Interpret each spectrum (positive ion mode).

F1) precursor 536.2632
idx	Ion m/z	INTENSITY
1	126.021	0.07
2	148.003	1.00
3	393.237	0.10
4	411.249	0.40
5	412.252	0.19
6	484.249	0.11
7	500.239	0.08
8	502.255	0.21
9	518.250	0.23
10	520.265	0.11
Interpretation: Tentatively CC(CCC(=O)NCCS(=O)(=O)O)C1CCC2C3C(O)CC4CC(O)CCC4(C)C3CC(=O)C12C or a related isomer (C26H43NO7S, [M+Na]+). Likely class: Steroids and steroid derivatives. Estimated probability 0.59. Observed at 5.2 min.
Annotated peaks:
  126.021 C2H8NO3S+
  411.249 C24H36NaO4+
  518.250 C26H41NNaO6S+ (loss of H2O)

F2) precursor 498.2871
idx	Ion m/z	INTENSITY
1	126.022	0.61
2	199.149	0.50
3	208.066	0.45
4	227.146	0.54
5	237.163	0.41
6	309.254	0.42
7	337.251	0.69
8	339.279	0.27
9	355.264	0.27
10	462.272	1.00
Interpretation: Composition C26H44NO6S+; not identified further. Observed at 6.1 min.

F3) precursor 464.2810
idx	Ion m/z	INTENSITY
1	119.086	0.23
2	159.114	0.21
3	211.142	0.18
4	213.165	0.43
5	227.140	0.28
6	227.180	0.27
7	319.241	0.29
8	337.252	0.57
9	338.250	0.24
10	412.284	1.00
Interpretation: Ion formula probably C26H42NO4S+. Likely class: Steroids and steroid derivatives. Estimated probability 0.72. Observed at 6.2 min.
Annotated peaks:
  119.086 C9H11+
  213.165 C13H25S+
  227.180 C17H23+
  319.241 C24H31+
  337.252 C24H33O+
  338.250 C20H36NOS+

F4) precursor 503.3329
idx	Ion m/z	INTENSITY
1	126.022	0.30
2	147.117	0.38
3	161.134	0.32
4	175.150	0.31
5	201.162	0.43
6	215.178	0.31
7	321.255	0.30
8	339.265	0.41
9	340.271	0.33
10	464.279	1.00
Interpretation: Ion formula probably C30H47O6+. This scan alone may not settle the call. Much of the strong signal is not assigned to this ion. Observed at 6.4 min.

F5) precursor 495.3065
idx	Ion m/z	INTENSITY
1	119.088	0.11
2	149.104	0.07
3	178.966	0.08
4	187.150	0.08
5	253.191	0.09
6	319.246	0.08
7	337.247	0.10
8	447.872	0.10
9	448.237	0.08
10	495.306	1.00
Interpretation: Ion formula probably C29H44NaO5+. This ion alone may not settle the call. Observed at 6.7 min.

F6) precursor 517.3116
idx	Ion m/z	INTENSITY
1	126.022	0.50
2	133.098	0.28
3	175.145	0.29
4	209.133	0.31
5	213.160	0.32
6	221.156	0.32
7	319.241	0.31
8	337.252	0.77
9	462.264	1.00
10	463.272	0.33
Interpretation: Ion formula probably C30H45O7+. This scan alone may not settle the call. Observed at 6.9 min.

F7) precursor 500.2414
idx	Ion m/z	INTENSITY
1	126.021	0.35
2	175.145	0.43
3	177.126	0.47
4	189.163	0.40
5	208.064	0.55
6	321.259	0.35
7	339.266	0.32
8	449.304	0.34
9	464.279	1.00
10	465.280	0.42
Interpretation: Formula: undetermined. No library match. Observed at 6.9 min.

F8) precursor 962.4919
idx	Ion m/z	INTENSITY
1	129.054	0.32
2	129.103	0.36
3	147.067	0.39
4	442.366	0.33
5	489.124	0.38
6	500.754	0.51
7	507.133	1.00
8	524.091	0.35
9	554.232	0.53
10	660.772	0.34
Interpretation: Ion formula probably C46H76NO20+. Estimated probability 0.66. Observed at 7.0 min.
Annotated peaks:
  129.054 C6H9O3+
  442.366 C29H48NO2+
  554.232 C27H38O12+•

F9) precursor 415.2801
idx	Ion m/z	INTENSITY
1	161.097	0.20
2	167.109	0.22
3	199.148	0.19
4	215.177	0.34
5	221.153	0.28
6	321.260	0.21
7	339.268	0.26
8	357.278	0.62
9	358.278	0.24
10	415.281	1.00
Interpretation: Tentatively Hyodeoxycholic acid, CC(CCC(=O)O)C1CCC2C3CC(O)C4CC(O)CCC4(C)C3CCC12C or a related isomer (C24H40O4, [M+Na]+). Observed at 7.3 min.

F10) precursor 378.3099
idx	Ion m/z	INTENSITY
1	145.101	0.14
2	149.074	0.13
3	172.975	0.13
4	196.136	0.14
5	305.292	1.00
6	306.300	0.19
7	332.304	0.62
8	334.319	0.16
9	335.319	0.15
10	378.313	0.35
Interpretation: Ion C22H40N3O2+, likely [M+H]+ of C22H39N3O2; structure open. Likely class: Carboxylic acids and derivatives. This scan alone may not settle the call. Estimated probability 0.86. Observed at 7.5 min.
Annotated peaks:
  145.101 C11H13+
  305.292 C20H37N2+ (loss of C2H3NO2)
  332.304 C21H38N3+ (loss of CH2O2)
  334.319 C21H40N3+ (loss of CO2)
  378.313 precursor
Structure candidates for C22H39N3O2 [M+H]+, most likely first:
  0.16 CCCCCCCCCCCCCCCC1NC(C(=O)O)Cc2[nH]cnc21 (in silico)
  0.84 none of these

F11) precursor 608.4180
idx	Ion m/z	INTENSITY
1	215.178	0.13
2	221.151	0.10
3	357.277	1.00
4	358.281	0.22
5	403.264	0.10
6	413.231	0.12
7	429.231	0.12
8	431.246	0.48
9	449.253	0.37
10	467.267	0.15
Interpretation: Formula: undetermined. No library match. Observed at 7.9 min.

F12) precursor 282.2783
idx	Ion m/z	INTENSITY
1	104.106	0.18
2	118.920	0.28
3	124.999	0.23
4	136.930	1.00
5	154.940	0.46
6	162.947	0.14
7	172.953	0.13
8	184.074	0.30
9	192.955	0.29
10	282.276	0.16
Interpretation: Ion formula probably C18H36NO+. Possibly formed in the source. Much of the strong signal is not assigned to this ion. Observed at 8.5 min.

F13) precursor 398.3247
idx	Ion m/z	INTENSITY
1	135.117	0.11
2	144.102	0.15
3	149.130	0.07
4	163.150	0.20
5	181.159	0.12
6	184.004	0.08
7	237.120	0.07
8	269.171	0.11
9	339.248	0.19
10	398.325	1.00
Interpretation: Ion formula probably C23H44NO4+. Observed at 8.7 min.

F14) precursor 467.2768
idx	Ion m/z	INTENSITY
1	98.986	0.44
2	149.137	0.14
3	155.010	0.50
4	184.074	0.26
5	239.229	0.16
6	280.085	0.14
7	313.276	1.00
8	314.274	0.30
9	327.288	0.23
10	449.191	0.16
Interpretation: Formula: undetermined. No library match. Observed at 8.8 min.

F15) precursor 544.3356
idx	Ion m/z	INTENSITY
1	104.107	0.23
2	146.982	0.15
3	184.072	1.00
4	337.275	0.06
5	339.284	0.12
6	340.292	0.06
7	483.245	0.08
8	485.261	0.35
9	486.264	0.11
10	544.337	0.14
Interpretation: Ion formula probably C26H52NNaO7P+. Likely class: Glycerophospholipids. Estimated probability 0.61. Observed at 8.8 min.
Annotated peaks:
  104.107 C5H14NO+
  146.982 C2H5NaO4P+
  339.284 C19H40NaO3+
  485.261 C23H43NaO7P+ (loss of C3H9N)
  544.337 precursor

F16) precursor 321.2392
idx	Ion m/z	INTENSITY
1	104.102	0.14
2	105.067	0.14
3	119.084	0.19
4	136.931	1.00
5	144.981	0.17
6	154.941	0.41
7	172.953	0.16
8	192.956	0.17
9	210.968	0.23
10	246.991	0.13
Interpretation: Ion formula probably C18H34NaO3+. This scan alone may not settle the call. Much of the strong signal is not assigned to this ion. Observed at 9.1 min.

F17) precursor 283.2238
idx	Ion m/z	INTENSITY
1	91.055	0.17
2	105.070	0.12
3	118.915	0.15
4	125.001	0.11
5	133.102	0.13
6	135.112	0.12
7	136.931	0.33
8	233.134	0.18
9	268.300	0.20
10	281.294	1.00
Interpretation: Small ions: 135.112 C5H15N2O2+. Formula: undetermined. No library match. Observed at 9.1 min.

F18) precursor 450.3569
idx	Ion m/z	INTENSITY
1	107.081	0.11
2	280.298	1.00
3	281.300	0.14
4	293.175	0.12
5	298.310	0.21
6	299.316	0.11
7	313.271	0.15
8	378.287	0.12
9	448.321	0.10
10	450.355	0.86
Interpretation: Ion formula probably C27H48NO4+. Estimated probability 0.54. Observed at 9.3 min.
Annotated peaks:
  280.298 C19H38N+
  293.175 C17H25O4+
  298.310 C19H40NO+
  313.271 C19H37O3+
  450.355 precursor

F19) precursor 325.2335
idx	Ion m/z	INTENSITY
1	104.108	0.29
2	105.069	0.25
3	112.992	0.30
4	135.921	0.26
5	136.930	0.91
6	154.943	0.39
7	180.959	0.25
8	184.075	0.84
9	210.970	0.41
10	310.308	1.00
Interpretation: Small ions: 104.108 C5H14NO+. Possible markers: 104.108 (choline). Formula: undetermined. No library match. Observed at 9.5 min.

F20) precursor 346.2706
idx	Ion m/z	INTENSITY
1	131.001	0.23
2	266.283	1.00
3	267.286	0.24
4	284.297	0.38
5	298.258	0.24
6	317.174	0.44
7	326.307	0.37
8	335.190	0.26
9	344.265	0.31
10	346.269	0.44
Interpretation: A weak lead: NAE 18:2, C20H37NO2, [M+Na]+. Much of the strong signal is not assigned to this ion. Observed at 9.6 min.

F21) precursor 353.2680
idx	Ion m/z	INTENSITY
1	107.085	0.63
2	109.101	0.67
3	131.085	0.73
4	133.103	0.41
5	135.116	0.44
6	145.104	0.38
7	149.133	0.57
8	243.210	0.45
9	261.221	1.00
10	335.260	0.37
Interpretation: A weak lead: MG 18:3, C21H36O4, [M+H]+. Estimated probability 0.55. Observed at 9.6 min.
Annotated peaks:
  107.085 C8H11+
  109.101 C8H13+
  131.085 C10H11+
  135.116 C10H15+
  149.133 C11H17+
  243.210 C18H27+
  261.221 C18H29O+ (loss of C3H8O3)

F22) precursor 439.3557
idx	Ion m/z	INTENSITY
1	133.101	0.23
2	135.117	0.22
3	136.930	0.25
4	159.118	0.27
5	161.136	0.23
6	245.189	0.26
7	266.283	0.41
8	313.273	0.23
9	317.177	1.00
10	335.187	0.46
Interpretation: Ion formula probably C30H47O2+. Much of the strong signal is not assigned to this ion. Observed at 9.7 min.

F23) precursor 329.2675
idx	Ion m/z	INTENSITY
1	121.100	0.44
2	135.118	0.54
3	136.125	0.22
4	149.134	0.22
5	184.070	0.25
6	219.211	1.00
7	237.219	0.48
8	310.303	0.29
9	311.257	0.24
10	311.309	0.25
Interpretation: Likely the lipid MG 16:1 (C19H36O4, [M+H]+). Much of the strong signal is not assigned to this ion. Observed at 9.9 min.

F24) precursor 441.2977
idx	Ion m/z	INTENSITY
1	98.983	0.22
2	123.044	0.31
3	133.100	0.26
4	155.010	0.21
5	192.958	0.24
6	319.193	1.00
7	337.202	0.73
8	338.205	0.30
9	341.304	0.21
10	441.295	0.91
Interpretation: Small ions: 123.044 C7H7O2+. Formula: undetermined. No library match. Observed at 10.0 min.

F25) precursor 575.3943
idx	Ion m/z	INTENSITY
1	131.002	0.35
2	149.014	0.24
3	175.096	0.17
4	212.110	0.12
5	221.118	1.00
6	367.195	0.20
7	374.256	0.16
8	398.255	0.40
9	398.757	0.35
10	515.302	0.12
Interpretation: Formula: undetermined. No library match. Observed at 10.1 min.

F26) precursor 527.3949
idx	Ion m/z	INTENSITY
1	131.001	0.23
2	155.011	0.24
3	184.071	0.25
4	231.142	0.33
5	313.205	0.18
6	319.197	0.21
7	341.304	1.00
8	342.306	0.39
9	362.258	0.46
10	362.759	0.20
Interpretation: Formula: undetermined. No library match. Observed at 10.5 min.

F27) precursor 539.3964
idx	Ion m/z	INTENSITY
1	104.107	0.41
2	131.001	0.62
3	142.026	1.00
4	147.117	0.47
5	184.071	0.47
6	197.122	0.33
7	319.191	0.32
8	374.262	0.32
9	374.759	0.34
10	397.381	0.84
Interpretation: Small ions: 147.117 C11H15+, 104.107 C5H14NO+. Possible markers: 104.107 (choline). Formula: undetermined. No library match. Observed at 10.5 min.

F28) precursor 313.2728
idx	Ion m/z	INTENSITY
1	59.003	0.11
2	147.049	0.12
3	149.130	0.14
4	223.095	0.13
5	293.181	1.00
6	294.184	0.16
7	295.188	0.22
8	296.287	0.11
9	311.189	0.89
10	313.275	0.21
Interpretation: Ion formula probably C19H37O3+. This scan alone may not settle the call. Much of the strong signal is not assigned to this ion. Observed at 10.6 min.

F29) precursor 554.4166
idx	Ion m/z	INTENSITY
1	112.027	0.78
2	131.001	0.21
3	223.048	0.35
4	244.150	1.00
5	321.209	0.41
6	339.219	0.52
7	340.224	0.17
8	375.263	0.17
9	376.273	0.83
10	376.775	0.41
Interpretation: Formula: undetermined. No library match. Observed at 10.6 min.

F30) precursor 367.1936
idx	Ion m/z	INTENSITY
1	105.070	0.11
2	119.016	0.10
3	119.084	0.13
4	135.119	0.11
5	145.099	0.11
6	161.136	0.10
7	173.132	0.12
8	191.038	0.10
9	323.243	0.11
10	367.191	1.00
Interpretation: Ion formula probably C20H31O4S+. Observed at 10.8 min.

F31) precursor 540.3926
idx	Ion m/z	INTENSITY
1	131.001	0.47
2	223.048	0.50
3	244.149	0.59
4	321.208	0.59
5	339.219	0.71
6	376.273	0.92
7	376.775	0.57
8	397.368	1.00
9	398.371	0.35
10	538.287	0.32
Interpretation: Ion formula probably C27H57NO7P+. The selected precursor is its M+2 isotope peak. Estimated probability 0.65. Observed at 10.8 min.

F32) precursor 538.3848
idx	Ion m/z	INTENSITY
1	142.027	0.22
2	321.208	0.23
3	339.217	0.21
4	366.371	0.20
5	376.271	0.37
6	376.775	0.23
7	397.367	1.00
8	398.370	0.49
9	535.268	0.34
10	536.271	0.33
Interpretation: Ion formula probably C27H57NO7P+. Likely class: Glycerophospholipids. Estimated probability 0.81. Observed at 10.9 min.
Annotated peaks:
  366.371 C24H48NO+
  397.367 C25H49O3+

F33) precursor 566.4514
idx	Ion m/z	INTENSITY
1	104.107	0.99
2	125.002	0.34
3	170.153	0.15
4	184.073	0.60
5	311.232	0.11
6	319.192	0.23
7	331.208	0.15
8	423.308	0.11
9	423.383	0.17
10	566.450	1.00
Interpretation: A weak lead: LPC O-22:0, C30H64NO6P, [M+H]+. Estimated probability 0.59. Observed at 11.2 min.
Annotated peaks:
  104.107 C5H14NO+
  170.153 C10H20NO+
  311.232 C15H36O4P+
  423.383 C27H51O3+
  566.450 precursor

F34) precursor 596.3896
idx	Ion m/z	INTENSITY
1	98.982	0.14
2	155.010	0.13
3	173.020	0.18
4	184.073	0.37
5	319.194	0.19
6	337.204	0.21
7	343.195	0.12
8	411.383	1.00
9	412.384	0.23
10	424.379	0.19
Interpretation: Likely the lipid LPS 23:0 (C29H58NO9P, [M+H]+). Estimated probability 0.78. Observed at 11.2 min.
Annotated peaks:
  155.010 C3H8O5P+
  173.020 C3H10O6P+
  319.194 C22H25NO+•
  411.383 C26H51O3+
  424.379 C26H50NO3+

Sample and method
Instrument: maXis
Preparation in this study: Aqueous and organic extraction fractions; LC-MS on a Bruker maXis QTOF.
Run details: run type: pooled QC
Study: Mouse dataset
